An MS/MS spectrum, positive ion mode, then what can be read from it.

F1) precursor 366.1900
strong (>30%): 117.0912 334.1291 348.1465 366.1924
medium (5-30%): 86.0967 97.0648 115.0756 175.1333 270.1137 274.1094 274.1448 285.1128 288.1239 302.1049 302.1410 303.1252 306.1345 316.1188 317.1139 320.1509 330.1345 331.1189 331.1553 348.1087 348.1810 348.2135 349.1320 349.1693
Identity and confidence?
Low-mass fragments fit 117.0912 C6H13O2+, 115.0756 C6H11O2+, 97.0648 C6H9O+, 86.0967 C5H12N+. Possible markers: 86.0967 (leucine or isoleucine immonium). It comes off at 4.2 min.

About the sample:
Source given for the study: environmental samples
Instrument: Q Exactive
Study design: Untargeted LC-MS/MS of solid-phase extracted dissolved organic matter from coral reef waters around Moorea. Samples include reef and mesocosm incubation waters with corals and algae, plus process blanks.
Extract: solid-phase extraction (PPL)
Material: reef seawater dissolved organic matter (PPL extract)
Setting: coral reef, Moorea
Data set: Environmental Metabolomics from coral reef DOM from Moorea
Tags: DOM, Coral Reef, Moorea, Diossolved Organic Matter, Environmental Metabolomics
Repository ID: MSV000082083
